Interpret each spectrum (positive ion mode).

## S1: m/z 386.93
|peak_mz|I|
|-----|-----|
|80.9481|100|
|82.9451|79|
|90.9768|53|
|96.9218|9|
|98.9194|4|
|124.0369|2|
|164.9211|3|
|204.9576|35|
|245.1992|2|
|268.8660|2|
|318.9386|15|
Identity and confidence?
Reads as inorganic or metal-containing ion. Confidence 0.80. Retention 36 s.

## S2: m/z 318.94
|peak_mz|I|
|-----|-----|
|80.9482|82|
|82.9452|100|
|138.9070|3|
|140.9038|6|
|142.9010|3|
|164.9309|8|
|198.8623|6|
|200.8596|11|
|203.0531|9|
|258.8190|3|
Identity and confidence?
Reads as inorganic or metal-containing ion. Confidence 0.80. Retention 36 s.

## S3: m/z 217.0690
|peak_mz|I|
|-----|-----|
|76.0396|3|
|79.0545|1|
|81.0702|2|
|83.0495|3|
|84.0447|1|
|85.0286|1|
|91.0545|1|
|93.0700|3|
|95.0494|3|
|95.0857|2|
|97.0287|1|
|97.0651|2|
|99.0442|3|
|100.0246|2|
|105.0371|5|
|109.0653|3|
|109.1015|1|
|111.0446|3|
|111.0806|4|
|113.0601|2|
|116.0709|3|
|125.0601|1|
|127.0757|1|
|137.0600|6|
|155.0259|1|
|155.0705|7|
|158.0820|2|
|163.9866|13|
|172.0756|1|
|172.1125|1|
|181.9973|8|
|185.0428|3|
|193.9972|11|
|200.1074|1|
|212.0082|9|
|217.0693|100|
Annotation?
Small ions: 155.0705 C8H11O3+, 127.0757 C7H11O2+, 111.0806 C7H11O+, 99.0442 C5H7O2+, 97.0651 C6H9O+, 97.0287 C5H5O2+, 95.0494 C6H7O+, 93.0700 C7H9+, 91.0545 C7H7+, 85.0286 C4H5O2+, 84.0447 C4H6NO+, 83.0495 C5H7O+, 81.0702 C6H9+, 79.0545 C6H7+, 76.0396 C2H6NO2+. No confident formula. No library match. Retention 39 s.

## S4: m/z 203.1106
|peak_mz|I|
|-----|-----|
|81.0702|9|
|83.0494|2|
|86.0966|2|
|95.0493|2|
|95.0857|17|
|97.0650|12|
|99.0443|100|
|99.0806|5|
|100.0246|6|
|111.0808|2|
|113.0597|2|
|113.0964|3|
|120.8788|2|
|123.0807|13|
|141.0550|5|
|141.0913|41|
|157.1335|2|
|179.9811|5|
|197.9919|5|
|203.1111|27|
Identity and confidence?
Small ions: 141.0913 C8H13O2+, 99.0443 C5H7O2+, 97.0650 C6H9O+, 95.0857 C7H11+, 81.0702 C6H9+. No confident formula. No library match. Retention 39 s.

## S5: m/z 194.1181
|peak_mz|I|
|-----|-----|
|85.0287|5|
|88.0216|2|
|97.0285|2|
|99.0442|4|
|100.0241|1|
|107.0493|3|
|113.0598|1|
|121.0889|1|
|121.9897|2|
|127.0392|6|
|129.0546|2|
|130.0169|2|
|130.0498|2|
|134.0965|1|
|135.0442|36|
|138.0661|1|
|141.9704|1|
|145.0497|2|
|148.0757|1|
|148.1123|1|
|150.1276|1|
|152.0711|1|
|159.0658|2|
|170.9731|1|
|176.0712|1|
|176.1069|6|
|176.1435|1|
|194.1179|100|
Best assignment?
Small ions: 107.0493 C7H7O+, 99.0442 C5H7O2+, 97.0285 C5H5O2+, 85.0287 C4H5O2+. No confident formula. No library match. Retention 40 s.

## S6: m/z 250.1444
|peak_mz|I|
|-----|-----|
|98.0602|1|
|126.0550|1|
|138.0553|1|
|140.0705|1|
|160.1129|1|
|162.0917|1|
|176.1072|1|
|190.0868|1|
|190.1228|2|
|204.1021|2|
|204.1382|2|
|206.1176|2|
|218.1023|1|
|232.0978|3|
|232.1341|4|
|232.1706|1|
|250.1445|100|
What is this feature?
Small ions: 160.1129 C11H14N+, 140.0705 C7H10NO2+, 138.0553 C7H8NO2+, 126.0550 C6H8NO2+, 98.0602 C5H8NO+. No confident formula. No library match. Retention 40 s.

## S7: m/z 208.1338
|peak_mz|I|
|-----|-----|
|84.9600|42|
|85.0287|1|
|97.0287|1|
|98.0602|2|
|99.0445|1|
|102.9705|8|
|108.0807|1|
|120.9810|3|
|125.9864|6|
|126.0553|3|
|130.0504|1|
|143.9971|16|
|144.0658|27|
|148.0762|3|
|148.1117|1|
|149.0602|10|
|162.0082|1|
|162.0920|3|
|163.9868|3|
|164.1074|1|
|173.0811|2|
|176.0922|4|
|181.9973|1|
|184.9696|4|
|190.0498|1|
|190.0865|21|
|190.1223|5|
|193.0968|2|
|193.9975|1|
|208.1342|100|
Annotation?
Small ions: 126.0553 C6H8NO2+. No confident formula. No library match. Retention 41 s.

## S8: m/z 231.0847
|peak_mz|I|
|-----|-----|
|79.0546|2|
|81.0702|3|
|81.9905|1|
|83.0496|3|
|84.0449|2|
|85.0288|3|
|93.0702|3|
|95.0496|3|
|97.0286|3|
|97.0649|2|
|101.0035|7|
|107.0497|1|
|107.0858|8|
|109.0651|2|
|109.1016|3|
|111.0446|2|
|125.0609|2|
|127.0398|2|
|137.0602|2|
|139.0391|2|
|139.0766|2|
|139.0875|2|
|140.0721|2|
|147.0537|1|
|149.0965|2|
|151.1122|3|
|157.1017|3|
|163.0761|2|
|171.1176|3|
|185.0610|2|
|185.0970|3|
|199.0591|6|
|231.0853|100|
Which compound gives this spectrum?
Small ions: 171.1176 C13H15+, 157.1017 C12H13+, 139.0391 C7H7O3+, 109.0651 C7H9O+, 107.0858 C8H11+, 107.0497 C7H7O+, 97.0649 C6H9O+, 97.0286 C5H5O2+, 95.0496 C6H7O+, 93.0702 C7H9+, 84.0449 C4H6NO+, 81.0702 C6H9+, 79.0546 C6H7+. Possible markers: 84.0449 (glutamate or glutamine fragment). No confident formula. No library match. Retention 42 s.

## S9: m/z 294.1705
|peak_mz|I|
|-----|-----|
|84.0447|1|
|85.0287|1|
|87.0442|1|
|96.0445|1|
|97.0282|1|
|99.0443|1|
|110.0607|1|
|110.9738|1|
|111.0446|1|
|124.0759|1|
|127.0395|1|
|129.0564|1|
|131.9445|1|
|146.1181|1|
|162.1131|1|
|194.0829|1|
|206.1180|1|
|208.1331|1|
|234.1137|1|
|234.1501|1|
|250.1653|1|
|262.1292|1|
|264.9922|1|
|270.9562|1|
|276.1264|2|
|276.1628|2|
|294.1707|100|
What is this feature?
Small ions: 162.1131 C7H16NO3+, 146.1181 C7H16NO2+, 127.0395 C6H7O3+, 124.0759 C7H10NO+, 111.0446 C6H7O2+, 110.0607 C6H8NO+, 99.0443 C5H7O2+, 97.0282 C5H5O2+, 96.0445 C5H6NO+, 87.0442 C4H7O2+, 85.0287 C4H5O2+, 84.0447 C4H6NO+. Possible markers: 84.0447 (glutamate or glutamine fragment). No confident formula. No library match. Retention 42 s.

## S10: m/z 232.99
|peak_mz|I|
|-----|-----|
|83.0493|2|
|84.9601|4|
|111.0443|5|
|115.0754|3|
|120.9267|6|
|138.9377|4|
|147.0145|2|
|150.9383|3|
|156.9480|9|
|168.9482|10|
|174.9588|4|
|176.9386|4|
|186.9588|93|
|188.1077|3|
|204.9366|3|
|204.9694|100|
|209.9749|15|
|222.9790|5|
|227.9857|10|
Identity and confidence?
Reads as inorganic or metal-containing ion. Confidence 0.80. Retention 44 s.

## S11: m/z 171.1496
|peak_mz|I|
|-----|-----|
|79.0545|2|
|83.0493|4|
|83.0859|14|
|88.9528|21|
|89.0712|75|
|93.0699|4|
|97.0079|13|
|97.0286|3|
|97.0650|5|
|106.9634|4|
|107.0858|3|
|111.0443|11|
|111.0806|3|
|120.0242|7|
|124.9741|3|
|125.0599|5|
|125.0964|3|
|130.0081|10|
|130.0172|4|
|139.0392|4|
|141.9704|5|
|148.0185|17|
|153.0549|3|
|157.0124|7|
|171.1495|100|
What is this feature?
Small ions: 97.0650 C6H9O+, 89.0712 C3H9N2O+, 83.0859 C6H11+, 83.0493 C5H7O+. No confident formula. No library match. Retention 44 s.

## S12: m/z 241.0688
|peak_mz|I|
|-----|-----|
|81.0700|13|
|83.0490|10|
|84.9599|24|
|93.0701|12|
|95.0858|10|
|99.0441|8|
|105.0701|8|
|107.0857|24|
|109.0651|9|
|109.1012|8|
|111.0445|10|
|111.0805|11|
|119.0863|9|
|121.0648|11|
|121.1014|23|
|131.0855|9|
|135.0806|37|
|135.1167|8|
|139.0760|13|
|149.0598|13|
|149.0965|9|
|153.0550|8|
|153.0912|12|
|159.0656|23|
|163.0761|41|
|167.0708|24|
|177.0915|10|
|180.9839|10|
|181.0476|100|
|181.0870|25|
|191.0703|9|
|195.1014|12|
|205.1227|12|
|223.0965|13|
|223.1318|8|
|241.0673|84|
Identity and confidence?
Small ions: 159.0656 C7H11O4+, 139.0760 C8H11O2+, 121.0648 C8H9O+, 111.0805 C7H11O+, 111.0445 C6H7O2+, 109.0651 C7H9O+, 107.0857 C8H11+, 99.0441 C5H7O2+, 83.0490 C5H7O+, 81.0700 C6H9+. No confident formula. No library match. Retention 45 s.

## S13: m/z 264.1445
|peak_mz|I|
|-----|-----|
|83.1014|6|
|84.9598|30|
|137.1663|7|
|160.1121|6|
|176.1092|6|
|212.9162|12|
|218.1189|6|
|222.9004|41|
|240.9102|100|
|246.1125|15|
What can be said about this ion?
Reads as inorganic or metal-containing ion. Confidence 0.80. Retention 46 s.

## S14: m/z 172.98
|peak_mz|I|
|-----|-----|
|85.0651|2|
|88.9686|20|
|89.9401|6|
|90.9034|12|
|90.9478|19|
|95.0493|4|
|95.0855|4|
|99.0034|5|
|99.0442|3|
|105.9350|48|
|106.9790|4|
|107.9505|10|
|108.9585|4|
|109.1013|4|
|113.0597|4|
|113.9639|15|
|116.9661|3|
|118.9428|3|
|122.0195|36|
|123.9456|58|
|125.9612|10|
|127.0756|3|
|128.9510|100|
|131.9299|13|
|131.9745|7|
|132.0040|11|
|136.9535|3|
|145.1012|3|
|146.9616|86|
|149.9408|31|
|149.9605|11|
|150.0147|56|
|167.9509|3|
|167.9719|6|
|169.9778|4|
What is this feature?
Reads as inorganic or metal-containing ion. Confidence 0.80. Retention 47 s.

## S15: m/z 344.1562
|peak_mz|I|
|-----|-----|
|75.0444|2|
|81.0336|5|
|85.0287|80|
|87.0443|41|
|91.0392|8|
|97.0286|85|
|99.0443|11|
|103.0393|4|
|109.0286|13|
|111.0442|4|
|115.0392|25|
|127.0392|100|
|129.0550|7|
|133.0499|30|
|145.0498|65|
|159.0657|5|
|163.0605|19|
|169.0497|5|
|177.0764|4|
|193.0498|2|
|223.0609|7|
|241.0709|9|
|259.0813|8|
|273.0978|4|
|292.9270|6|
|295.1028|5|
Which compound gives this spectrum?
Small ions: 163.0605 C6H11O5+, 133.0499 C5H9O4+, 129.0550 C6H9O3+, 127.0392 C6H7O3+, 115.0392 C5H7O3+, 109.0286 C6H5O2+, 99.0443 C5H7O2+, 97.0286 C5H5O2+, 91.0392 C3H7O3+, 87.0443 C4H7O2+, 85.0287 C4H5O2+, 81.0336 C5H5O+. Possible markers: 163.0605 (hexose oxonium). No confident formula. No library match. Retention 51 s.

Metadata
Source given for the study: environmental samples
Instrument: Q Exactive
This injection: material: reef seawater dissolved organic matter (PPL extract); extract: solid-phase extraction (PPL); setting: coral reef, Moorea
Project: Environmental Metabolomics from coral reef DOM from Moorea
